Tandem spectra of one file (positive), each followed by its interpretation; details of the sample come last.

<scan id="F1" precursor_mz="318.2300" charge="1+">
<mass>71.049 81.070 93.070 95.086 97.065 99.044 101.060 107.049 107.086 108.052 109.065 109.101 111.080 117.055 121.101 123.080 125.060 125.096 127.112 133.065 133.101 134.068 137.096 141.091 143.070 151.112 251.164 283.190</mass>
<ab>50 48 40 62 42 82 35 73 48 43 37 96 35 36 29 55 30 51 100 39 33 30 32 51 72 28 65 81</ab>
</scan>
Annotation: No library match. Formula: undetermined. By mass alone: 117.055 C5H9O3+, 109.101 C8H13+, 107.086 C8H11+, 95.086 C7H11+, 93.070 C7H9+, 81.070 C6H9+. Retention time: 2.7 min.

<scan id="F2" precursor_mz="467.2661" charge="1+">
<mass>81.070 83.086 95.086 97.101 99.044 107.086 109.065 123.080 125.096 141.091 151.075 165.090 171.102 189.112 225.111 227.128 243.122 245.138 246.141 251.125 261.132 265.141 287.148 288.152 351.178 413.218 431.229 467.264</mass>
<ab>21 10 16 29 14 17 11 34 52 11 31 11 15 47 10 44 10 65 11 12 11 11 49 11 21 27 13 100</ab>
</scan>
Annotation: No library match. Formula candidates: C25H39O8+ (score 0.58, explains 89%); C26H35N4O4+ (score 0.19, explains 88%). Assuming C25H39O8+: fragments: 413.218 C21H33O8+, 351.178 C19H27O6+, 287.148 C14H23O6+, 261.132 C12H21O6+, 245.138 C12H21O5+, 243.122 C12H19O5+, 227.128 C12H19O4+, 225.111 C12H17O4+, 189.112 C9H17O4+, 171.102 C9H15O3+, 165.090 C10H13O2+, 151.075 C9H11O2+, 141.091 C8H13O2+, 109.065 C7H9O+, 107.086 C8H11+, 99.044 C5H7O2+, 97.101 C7H13+, 95.086 C7H11+, 83.086 C6H11+, 81.070 C6H9+. Retention time: 2.7 min.

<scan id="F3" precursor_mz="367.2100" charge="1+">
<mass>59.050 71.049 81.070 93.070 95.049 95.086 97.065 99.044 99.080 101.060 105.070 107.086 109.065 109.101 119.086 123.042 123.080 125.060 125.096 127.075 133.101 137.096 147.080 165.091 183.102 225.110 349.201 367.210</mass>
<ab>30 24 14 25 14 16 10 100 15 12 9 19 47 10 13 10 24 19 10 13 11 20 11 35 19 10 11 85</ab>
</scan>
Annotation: Likely formula C20H30O6 ([M+H]+, ion C20H31O6+). This scan alone may not settle the call. Estimated probability 0.75. Retention time: 2.7 min.
Peak formulas, by exact mass: 367.210 = C20H31O6+ (precursor); 349.201 = C20H29O5+ (loss of H2O); 183.102 = C10H15O3+; 165.091 = C10H13O2+; 147.080 = C10H11O+; 137.096 = C9H13O+; 133.101 = C10H13+; 127.075 = C7H11O2+; 125.060 = C7H9O2+; 119.086 = C9H11+; 109.101 = C8H13+; 109.065 = C7H9O+; 107.086 = C8H11+; 105.070 = C8H9+; 101.060 = C5H9O2+; 99.080 = C6H11O+; 99.044 = C5H7O2+; 97.065 = C6H9O+; 95.086 = C7H11+; 95.049 = C6H7O+; 93.070 = C7H9+; 81.070 = C6H9+; 71.049 = C4H7O+; 59.050 = C3H7O+

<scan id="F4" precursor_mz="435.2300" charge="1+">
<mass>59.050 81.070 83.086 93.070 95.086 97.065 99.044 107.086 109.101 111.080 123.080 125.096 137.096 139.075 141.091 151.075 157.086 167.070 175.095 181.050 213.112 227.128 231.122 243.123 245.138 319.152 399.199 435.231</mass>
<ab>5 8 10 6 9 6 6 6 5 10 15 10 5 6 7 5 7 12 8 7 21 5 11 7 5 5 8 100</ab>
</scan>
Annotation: Best ion formula, uncertain: C26H36KO3+. This ion alone may not settle the call. Estimated probability 0.63. Retention time: 2.7 min.
Peak formulas, by exact mass: 435.231 = C26H36KO3+ (precursor); 167.070 = C9H11O3+; 157.086 = C8H13O3+; 151.075 = C9H11O2+; 141.091 = C8H13O2+; 139.075 = C8H11O2+; 137.096 = C9H13O+; 111.080 = C7H11O+; 109.101 = C8H13+; 107.086 = C8H11+; 99.044 = C5H7O2+; 97.065 = C6H9O+; 95.086 = C7H11+; 93.070 = C7H9+; 83.086 = C6H11+; 81.070 = C6H9+; 59.050 = C3H7O+

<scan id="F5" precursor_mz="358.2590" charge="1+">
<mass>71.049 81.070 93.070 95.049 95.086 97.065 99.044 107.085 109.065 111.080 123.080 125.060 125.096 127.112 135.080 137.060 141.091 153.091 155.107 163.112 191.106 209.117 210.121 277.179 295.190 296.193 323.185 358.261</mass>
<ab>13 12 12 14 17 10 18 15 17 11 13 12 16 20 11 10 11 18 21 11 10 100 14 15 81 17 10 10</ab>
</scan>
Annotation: Best ion formula, uncertain: C19H36NO5+. Estimated probability 0.64. Retention time: 2.7 min.
Peak formulas, by exact mass: 358.261 = C19H36NO5+ (precursor); 295.190 = C17H27O4+ (loss of C2H9NO); 277.179 = C17H25O3+ (loss of C2H11NO2); 191.106 = C12H15O2+; 163.112 = C11H15O+; 155.107 = C9H15O2+; 153.091 = C9H13O2+; 141.091 = C8H13O2+; 137.060 = C8H9O2+; 135.080 = C9H11O+; 127.112 = C8H15O+; 125.060 = C7H9O2+; 111.080 = C7H11O+; 109.065 = C7H9O+; 107.085 = C8H11+; 99.044 = C5H7O2+; 97.065 = C6H9O+; 95.086 = C7H11+; 95.049 = C6H7O+; 93.070 = C7H9+; 81.070 = C6H9+; 71.049 = C4H7O+

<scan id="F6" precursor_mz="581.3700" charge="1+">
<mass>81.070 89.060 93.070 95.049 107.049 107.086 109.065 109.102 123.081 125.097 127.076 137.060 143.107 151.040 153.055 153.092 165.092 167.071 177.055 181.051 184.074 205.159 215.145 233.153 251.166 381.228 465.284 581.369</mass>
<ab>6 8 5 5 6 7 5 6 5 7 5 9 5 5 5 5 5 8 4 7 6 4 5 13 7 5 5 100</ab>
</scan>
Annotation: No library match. Formula candidates: C32H53O9+ (score 0.32, explains 96%). By mass alone: 153.055 C8H9O3+, 143.107 C8H15O2+, 127.076 C7H11O2+, 109.102 C8H13+, 107.086 C8H11+, 93.070 C7H9+, 89.060 C4H9O2+, 81.070 C6H9+. Commonly read as 89.060 (polyethylene glycol unit), though other structures fit. Retention time: 2.7 min.

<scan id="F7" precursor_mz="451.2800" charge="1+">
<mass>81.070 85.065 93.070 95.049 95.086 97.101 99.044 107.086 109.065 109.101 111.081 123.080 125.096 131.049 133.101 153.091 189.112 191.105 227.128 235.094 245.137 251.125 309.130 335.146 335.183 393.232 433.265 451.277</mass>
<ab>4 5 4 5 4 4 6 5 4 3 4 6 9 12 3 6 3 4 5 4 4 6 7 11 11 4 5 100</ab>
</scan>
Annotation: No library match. Formula: undetermined. By mass alone: 133.101 C10H13+, 109.101 C8H13+, 107.086 C8H11+, 97.101 C7H13+, 95.086 C7H11+, 93.070 C7H9+, 81.070 C6H9+. Retention time: 2.7 min.

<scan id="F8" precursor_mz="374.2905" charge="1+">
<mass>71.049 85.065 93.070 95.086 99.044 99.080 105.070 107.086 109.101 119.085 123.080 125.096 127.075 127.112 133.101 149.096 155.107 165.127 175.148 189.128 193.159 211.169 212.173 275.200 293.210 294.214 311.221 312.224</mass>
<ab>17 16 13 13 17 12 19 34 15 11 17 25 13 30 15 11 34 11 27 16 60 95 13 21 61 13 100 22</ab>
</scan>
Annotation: Likely formula C20H36O5 ([M+NH4]+, ion C20H40NO5+). This scan alone may not settle the call. Estimated probability 0.81. Retention time: 2.7 min.
Peak formulas, by exact mass: 311.221 = C18H31O4+ (loss of C2H9NO); 293.210 = C18H29O3+ (loss of C2H11NO2); 275.200 = C18H27O2+ (loss of C2H13NO3); 211.169 = C13H23O2+; 193.159 = C13H21O+; 189.128 = C13H17O+; 175.148 = C13H19+; 165.127 = C11H17O+; 155.107 = C9H15O2+; 149.096 = C10H13O+; 133.101 = C10H13+; 127.112 = C8H15O+; 127.075 = C7H11O2+; 119.085 = C9H11+; 109.101 = C8H13+; 107.086 = C8H11+; 105.070 = C8H9+; 99.080 = C6H11O+; 99.044 = C5H7O2+; 95.086 = C7H11+; 93.070 = C7H9+; 85.065 = C5H9O+; 71.049 = C4H7O+

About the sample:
Species: Homo sapiens
Acquired on: Q Exactive
Method: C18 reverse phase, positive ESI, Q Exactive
Material: arm skin swab
Extract: ethanol-water (9:1)
Time: day 7
